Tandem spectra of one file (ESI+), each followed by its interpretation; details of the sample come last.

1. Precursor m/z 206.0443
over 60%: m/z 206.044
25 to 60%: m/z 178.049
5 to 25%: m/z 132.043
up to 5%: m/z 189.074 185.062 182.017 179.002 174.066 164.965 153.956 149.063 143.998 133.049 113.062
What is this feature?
C10H8NO4+; most likely C10H7NO4 as [M+H]+. No structure assigned. RT = 126 s.
Peaks: 206.044 C10H8NO4+ precursor; 178.049 C9H8NO3+ (loss of CO)
Structure candidates for C10H7NO4 [M+H]+, most likely first: xanthurenic acid, O=C(O)c1cc(O)c2cccc(O)c2n1 (0.44); none of these (0.56)

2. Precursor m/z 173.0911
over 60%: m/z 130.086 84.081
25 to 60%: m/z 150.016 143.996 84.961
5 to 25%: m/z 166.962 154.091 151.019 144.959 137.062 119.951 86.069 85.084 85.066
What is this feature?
Precursor loses HNCO to 130.086. By mass alone: 85.066 C5H9O+, 84.081 C5H10N+. Commonly read as 84.081 (lysine or pipecolate immonium), though other structures fit. No formula scored well. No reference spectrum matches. RT = 126 s

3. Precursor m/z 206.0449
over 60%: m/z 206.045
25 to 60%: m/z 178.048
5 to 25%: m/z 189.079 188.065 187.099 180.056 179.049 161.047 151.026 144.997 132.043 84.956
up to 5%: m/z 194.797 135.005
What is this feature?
C10H8NO4+; most likely C10H7NO4 as [M+H]+. No structure assigned. RT = 128 s

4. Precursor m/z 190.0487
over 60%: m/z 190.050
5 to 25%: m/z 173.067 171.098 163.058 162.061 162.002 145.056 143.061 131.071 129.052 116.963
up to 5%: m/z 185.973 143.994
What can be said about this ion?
Best ion formula, uncertain: C10H8NO3+. This scan alone may not settle the call. RT = 133 s

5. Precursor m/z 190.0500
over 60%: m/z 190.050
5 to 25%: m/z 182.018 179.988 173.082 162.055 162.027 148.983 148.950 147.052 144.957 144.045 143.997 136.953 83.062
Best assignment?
C10H8NO3+; most likely C10H7NO3 as [M+H]+. No structure assigned. RT = 136 s

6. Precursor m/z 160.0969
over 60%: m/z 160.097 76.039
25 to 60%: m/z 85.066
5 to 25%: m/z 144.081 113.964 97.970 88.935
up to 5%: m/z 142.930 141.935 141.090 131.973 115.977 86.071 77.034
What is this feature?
C7H14NO3+; most likely C7H13NO3 as [M+H]+. No structure assigned. This scan alone may not settle the call. RT = 141 s.
Peaks: 160.097 C7H14NO3+ precursor; 85.066 C5H9O+ (loss of C2H5NO2); 76.039 C2H6NO2+ (loss of C5H8O)

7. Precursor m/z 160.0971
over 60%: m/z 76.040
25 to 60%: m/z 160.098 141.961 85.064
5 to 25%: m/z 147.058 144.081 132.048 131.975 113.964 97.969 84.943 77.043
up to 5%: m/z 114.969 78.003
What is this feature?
C7H14NO3+; most likely C7H13NO3 as [M+H]+. No structure assigned. This scan alone may not settle the call. RT = 142 s.
Peaks: 160.098 C7H14NO3+ precursor; 85.064 C5H9O+ (loss of C2H5NO2); 76.040 C2H6NO2+ (loss of C5H8O)

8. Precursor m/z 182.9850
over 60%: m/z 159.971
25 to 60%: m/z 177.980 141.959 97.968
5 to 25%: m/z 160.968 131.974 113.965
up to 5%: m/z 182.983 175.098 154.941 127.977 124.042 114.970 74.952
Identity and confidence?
Likely inorganic or metal-containing ion. RT = 142 s

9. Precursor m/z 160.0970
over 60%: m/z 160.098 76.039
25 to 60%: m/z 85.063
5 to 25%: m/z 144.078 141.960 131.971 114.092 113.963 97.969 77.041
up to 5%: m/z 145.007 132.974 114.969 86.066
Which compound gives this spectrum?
Composition C7H14NO3+; not identified further. This scan alone may not settle the call. RT = 144 s

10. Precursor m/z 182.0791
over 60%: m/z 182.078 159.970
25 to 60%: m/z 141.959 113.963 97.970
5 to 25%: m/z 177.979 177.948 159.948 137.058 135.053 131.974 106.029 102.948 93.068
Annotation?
Likely inorganic or metal-containing ion. RT = 144 s

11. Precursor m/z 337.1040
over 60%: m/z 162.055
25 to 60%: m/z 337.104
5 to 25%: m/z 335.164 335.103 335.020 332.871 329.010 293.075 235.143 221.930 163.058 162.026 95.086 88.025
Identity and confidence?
By mass alone: 95.086 C7H11+. Formula candidates: C15H17N2O7+, score 0.13. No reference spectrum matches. RT = 147 s

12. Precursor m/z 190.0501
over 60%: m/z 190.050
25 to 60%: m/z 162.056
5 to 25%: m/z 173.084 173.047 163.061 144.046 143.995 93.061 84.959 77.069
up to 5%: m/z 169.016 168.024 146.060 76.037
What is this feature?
C10H8NO3+; most likely C10H7NO3 as [M+H]+. No structure assigned. RT = 148 s

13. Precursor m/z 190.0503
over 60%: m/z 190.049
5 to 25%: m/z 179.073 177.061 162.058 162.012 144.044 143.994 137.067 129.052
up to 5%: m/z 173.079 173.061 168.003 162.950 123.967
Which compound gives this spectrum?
Best ion formula, uncertain: C10H8NO3+. RT = 149 s

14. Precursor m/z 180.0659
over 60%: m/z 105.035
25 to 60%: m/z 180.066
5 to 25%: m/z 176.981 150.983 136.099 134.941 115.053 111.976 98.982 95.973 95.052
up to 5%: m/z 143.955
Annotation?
Composition C9H10NO3+; not identified further. This scan alone may not settle the call. Some main peaks are unassigned, so the spectrum may be mixed. RT = 151 s

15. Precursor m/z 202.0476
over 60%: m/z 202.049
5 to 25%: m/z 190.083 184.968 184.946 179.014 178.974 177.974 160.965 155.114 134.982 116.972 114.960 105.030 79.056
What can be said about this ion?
Composition C9H9NNaO3+; not identified further. Another ion of the same compound would help confirm this. RT = 152 s

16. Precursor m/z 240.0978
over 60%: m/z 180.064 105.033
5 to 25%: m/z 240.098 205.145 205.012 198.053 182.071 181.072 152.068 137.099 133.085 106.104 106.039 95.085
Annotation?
Best ion formula, uncertain: C10H14N3O4+. RT = 161 s.
Peaks: 240.098 C10H14N3O4+ precursor; 180.064 C9H10NO3+ (loss of CH4N2O); 105.033 C7H5O+; 95.085 C7H11+
Structure candidates for C10H10N2O4 [M+NH4]+, most likely first: NC(=O)OC(=O)CNC(=O)c1ccccc1 (in silico) (0.13); none of these (0.87)

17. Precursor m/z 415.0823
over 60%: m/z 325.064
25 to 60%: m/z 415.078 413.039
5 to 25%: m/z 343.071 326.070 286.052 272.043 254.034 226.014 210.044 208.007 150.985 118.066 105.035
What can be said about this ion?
By mass alone: 118.066 C8H8N+. No formula scored well. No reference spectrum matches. RT = 163 s

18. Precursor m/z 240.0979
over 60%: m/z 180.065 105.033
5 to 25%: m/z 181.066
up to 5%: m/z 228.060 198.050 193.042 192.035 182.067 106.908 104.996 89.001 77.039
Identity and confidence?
Best ion formula, uncertain: C10H14N3O4+. RT = 163 s.
Peaks: 198.050 C7H8N3O4+ (loss of C3H6); 180.065 C9H10NO3+ (loss of CH4N2O); 105.033 C7H5O+
Structure candidates for C10H10N2O4 [M+NH4]+, most likely first: NC(=O)OC(=O)CNC(=O)c1ccccc1 (in silico) (0.13); none of these (0.87)

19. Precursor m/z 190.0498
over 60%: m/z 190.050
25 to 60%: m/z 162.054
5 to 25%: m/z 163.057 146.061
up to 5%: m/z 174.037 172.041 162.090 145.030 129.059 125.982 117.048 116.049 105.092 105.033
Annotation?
Composition C10H8NO3+; not identified further. This scan alone may not settle the call. RT = 166 s

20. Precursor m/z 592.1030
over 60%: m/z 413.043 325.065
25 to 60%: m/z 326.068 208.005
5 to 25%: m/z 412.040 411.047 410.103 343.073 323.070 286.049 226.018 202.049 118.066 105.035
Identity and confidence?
Precursor loses C6H12O6 to 412.040. By mass alone: 118.066 C8H8N+. No formula scored well. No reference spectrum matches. RT = 167 s

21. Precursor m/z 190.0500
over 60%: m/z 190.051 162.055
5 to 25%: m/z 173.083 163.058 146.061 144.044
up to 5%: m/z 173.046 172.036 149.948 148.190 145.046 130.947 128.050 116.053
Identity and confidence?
C10H8NO3+; most likely C10H7NO3 as [M+H]+. No structure assigned. This scan alone may not settle the call. RT = 167 s.
Peaks: 190.051 C10H8NO3+ precursor; 162.055 C9H8NO2+ (loss of CO); 146.061 C9H8NO+ (loss of CO2); 144.044 C9H6NO+ (loss of CH2O2)

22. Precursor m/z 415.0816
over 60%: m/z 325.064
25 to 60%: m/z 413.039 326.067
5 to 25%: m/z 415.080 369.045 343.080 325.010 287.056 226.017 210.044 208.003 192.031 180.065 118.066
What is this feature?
By mass alone: 118.066 C8H8N+. Formula candidates: C16H19N2O9S+, score 0.21. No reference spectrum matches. RT = 167 s

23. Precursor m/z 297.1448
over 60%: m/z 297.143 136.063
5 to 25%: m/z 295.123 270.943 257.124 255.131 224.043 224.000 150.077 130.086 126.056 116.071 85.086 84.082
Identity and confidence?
Best ion formula, uncertain: C14H21N2O5+. This spectrum alone may not be enough to confirm it. RT = 170 s.
Peaks: 297.143 C14H21N2O5+ precursor; 150.077 C5H12NO4+; 130.086 C6H12NO2+; 126.056 C6H8NO2+; 116.071 C5H10NO2+; 84.082 C5H10N+

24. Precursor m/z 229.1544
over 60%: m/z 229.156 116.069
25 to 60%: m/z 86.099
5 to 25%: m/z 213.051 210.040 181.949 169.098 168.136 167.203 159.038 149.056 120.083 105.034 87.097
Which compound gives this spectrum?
C11H21N2O3+; most likely C11H20N2O3 as [M+H]+. No structure assigned. Some main peaks are unassigned, so the spectrum may be mixed. RT = 170 s

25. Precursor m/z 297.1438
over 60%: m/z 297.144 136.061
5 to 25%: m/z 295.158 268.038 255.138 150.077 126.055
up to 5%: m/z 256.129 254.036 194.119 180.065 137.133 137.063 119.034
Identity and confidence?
By mass alone: 137.133 C10H17+. Formula candidates: C14H21N2O5+, score 0.20. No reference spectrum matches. RT = 171 s

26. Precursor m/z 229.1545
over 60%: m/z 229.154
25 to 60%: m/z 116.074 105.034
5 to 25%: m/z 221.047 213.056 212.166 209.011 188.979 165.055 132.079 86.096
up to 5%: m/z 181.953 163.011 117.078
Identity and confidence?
Best ion formula, uncertain: C11H21N2O3+. RT = 171 s

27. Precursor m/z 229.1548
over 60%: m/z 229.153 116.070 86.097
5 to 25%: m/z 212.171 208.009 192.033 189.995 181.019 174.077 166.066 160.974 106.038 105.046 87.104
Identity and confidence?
C11H21N2O3+; most likely C11H20N2O3 as [M+H]+. No structure assigned. Likely class: Carboxylic acids and derivatives. RT = 172 s.
Peaks: 229.153 C11H21N2O3+ precursor; 116.070 C5H10NO2+; 86.097 C5H12N+
Structure candidates for C11H20N2O3 [M+H]+, most likely first: H-Ile-Pro-OH, CCC(C)C(N)C(=O)N1CCCC1C(=O)O (0.17); Leucylproline, CC(C)CC(N)C(=O)N1CCCC1C(=O)O (0.12); none of these (0.71)

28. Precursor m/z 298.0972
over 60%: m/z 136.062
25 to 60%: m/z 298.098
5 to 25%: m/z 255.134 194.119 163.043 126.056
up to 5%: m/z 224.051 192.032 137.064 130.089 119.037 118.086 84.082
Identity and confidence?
[M+H]+ of C11H15N5O3S; probably 5'-methylthioadenosine, CSCC1OC(n2cnc3c(N)ncnc32)C(O)C1O or a near isomer. RT = 172 s.
Peaks: 298.098 C11H16N5O3S+ precursor; 163.043 C6H11O3S+; 136.062 C5H6N5+; 126.056 C6H8NO2+; 84.082 C5H10N+
Structure candidates for C11H15N5O3S [M+H]+, most likely first: 5'-methylthioadenosine, CSCC1OC(n2cnc3c(N)ncnc32)C(O)C1O (0.47); none of these (0.53)

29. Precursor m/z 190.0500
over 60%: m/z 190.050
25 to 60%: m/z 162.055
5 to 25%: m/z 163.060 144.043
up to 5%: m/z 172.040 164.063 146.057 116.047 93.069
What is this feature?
Tentatively Kynurenic acid, O=C(O)c1cc(=O)c2ccccc2[nH]1 (C10H7NO3, [M+H]+). Likely class: Quinolines and derivatives. RT = 174 s.
Peaks: 190.050 C10H8NO3+ precursor; 172.040 C10H6NO2+ (loss of H2O); 162.055 C9H8NO2+ (loss of CO); 144.043 C9H6NO+ (loss of CH2O2)
Structure candidates for C10H7NO3 [M+H]+, most likely first: Kynurenic acid, O=C(O)c1cc(=O)c2ccccc2[nH]1 (0.67); 8-hydroxy-2-quinolinecarboxylic acid, O=C(O)c1ccc2cccc(O)c2n1 (0.05); none of these (0.28)

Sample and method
Organism: Mus musculus
Mass spectrometer: Bruker impact HD (Q-TOF)
Study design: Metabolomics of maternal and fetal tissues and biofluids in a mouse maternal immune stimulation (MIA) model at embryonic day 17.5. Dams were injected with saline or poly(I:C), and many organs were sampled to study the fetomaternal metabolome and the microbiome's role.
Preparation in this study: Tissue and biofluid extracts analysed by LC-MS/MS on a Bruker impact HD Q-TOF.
Material: urine
Treatment: poly(I:C) (maternal immune stimulation)
Time: embryonic day 17.5
Study: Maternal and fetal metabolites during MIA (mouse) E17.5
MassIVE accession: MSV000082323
